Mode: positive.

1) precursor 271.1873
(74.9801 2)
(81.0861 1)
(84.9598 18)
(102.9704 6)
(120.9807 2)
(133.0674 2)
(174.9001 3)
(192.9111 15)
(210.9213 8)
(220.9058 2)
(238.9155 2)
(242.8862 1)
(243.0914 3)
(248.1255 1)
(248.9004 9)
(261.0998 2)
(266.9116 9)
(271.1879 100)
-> Likely inorganic or metal-containing ion. Estimated probability 0.80. Retention time: 278 s.

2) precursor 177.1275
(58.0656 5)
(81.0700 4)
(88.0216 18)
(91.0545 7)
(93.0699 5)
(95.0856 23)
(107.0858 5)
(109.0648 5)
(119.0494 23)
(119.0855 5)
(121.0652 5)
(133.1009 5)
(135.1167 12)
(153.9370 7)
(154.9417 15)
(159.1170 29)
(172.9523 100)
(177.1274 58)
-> Composition C12H17O+; not identified further. Retention time: 221 s.

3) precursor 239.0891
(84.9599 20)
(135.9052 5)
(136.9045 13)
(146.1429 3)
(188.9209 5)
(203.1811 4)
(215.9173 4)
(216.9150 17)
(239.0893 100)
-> Composition C10H16NaO5+; not identified further. Another ion of the same compound would help confirm this. Retention time: 163 s.

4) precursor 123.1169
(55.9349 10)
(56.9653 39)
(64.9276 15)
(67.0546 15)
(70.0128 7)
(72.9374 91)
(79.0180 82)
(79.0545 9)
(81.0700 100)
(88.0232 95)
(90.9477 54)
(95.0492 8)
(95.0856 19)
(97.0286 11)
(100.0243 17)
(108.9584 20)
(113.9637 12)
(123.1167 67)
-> Composition C9H15+; not identified further. Much of the strong signal is not assigned to this ion. Retention time: 205 s.

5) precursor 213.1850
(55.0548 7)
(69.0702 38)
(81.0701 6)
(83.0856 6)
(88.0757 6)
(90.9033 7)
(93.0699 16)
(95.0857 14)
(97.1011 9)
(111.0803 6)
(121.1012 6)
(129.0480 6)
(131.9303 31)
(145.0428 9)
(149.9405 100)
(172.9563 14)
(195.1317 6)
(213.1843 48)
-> Likely formula C13H24O2 ([M+H]+, ion C13H25O2+). Retention time: 228 s.

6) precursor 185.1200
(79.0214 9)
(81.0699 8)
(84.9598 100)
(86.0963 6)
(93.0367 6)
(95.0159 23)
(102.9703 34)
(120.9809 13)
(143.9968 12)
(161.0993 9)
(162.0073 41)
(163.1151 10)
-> Unassigned. Retention time: 208 s.

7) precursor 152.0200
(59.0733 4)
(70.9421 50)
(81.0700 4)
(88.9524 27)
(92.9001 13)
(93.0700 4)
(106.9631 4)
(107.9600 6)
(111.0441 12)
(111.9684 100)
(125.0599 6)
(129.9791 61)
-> Likely inorganic or metal-containing ion. Estimated probability 0.65. Retention time: 176 s.

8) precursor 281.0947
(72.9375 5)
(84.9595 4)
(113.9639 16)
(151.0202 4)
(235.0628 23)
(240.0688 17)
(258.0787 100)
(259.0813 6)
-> Likely iron adduct ion: FeC12H21N2O2+. Estimated probability 0.77. Retention time: 295 s.

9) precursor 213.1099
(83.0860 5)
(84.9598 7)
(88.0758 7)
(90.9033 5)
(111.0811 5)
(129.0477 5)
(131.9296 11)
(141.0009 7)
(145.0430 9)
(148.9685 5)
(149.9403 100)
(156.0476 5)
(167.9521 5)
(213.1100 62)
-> Likely inorganic or metal-containing ion. Estimated probability 0.80. Retention time: 198 s.

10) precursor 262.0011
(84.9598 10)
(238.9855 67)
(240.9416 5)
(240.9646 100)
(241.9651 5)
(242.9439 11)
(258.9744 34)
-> Likely inorganic or metal-containing ion. Estimated probability 0.80. Retention time: 175 s.

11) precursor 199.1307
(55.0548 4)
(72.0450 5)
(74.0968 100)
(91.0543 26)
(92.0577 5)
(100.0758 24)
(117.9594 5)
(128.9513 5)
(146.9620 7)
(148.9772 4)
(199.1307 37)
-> Unassigned. Retention time: 267 s.

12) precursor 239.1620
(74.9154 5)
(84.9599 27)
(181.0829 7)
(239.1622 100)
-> Ion formula probably C12H24NaO3+. Retention time: 265 s.

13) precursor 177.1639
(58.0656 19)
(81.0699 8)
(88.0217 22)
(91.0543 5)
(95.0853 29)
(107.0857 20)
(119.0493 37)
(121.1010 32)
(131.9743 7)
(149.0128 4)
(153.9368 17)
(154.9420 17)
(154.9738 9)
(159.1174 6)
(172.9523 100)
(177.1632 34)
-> Ion formula probably C13H21+. Much of the strong signal is not assigned to this ion. Retention time: 293 s.

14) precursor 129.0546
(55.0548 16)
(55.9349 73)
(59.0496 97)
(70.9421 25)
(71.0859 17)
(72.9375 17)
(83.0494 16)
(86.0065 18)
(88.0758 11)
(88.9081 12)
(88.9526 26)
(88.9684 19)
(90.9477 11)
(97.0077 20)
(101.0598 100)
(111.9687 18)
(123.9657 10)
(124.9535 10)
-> Composition C6H9O3+; not identified further. Possibly formed in the source. Retention time: 166 s.

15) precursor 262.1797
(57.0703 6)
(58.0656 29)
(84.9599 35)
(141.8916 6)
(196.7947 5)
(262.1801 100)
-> Composition C16H24NO2+; not identified further. A better scan would help confirm this. Retention time: 202 s.

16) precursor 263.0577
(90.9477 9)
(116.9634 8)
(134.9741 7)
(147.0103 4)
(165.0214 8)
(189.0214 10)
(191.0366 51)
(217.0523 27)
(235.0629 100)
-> Likely iron adduct ion: FeC9H19O5+. Estimated probability 0.91. Retention time: 180 s.

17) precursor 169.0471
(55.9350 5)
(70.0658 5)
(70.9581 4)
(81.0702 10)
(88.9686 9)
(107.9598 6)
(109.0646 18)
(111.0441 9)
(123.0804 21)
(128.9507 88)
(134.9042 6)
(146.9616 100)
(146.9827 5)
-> Unassigned. Retention time: 108 s.

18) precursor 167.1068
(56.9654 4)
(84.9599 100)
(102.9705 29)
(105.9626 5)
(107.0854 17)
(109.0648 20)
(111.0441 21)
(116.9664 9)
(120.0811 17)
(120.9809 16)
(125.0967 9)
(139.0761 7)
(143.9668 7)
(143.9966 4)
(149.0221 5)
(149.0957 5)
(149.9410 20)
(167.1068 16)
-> Neutral losses: C4H8 to 111.0441, C2H4O2 to 107.0854. Retention time: 92 s.

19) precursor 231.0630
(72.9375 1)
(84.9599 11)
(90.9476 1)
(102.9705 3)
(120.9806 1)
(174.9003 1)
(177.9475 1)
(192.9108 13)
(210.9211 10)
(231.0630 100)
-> Ion formula probably C11H12NaO4+. Another ion of the same compound would help confirm this. Retention time: 270 s.

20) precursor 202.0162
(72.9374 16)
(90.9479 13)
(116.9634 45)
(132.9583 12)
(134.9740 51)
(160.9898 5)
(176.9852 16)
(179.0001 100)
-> Likely inorganic or metal-containing ion. Estimated probability 0.80. Retention time: 178 s.

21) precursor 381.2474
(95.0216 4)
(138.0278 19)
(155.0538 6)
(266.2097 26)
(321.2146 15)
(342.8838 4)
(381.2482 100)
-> Ion formula probably C17H34N4NaO4+. Estimated probability 0.71. Retention time: 254 s.
Annotated peaks: 381.2482 = C17H34N4NaO4+ (precursor); 321.2146 = C16H30N2NaO3+ (CH4N2O lost); 266.2097 = C14H29NNaO2+; 138.0278 = C3H5N3NaO2+; 95.0216 = C2H4N2NaO+
Candidates for C17H34N4O4 [M+Na]+, with the chance of each: VLK, CC(C)CC(NC(=O)C(N)C(C)C)C(=O)NC(CCCCN)C(=O)O 14%; valylisoleucyllysine, CCC(C)C(NC(=O)C(N)C(C)C)C(=O)NC(CCCCN)C(=O)O 6%; other 80%

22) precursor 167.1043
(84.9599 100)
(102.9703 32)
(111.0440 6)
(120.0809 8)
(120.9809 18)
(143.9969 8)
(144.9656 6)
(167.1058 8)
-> Likely inorganic or metal-containing ion. Estimated probability 0.80. Retention time: 151 s.

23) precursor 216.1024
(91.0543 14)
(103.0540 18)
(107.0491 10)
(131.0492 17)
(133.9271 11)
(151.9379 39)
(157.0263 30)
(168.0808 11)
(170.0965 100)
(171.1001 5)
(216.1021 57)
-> [M+H]+ of C13H13NO2; best candidate, uncertain: 3-phenyl-2-pyrrolylpropanoic acid, O=C(O)C(Cc1ccccc1)n1cccc1. Class: Phenylpropanoic acids. Estimated probability 0.67. Retention time: 279 s.
Annotated peaks: 216.1021 = C13H14NO2+ (precursor); 170.0965 = C12H12N+ (CH2O2 lost); 168.0808 = C12H10N+ (CH4O2 lost); 131.0492 = C9H7O+ (C4H7NO lost); 107.0491 = C7H7O+; 103.0540 = C8H7+; 91.0543 = C7H7+
Candidates for C13H13NO2 [M+H]+, with the chance of each: 3-phenyl-2-pyrrolylpropanoic acid, O=C(O)C(Cc1ccccc1)n1cccc1 67%; [2-phenyl-2-(1H-pyrrol-3-yl)ethyl] formate, O=COCC(c1ccccc1)c1cc[nH]c1 3%; other 30%

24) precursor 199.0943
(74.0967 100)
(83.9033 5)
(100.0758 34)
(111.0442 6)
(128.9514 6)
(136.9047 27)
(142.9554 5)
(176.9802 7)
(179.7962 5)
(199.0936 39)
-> Not annotated. Retention time: 137 s.

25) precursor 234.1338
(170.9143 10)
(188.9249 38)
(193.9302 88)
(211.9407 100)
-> Ion formula probably C10H20NO5+. Another ion of the same compound would help confirm this. Much of the strong signal is not assigned to this ion. Retention time: 166 s.

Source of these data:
Acquired on: Q Exactive
This injection: method: C18 reverse phase, positive ESI, Q Exactive; run type: standard
Project: ONR Primary Bile acids
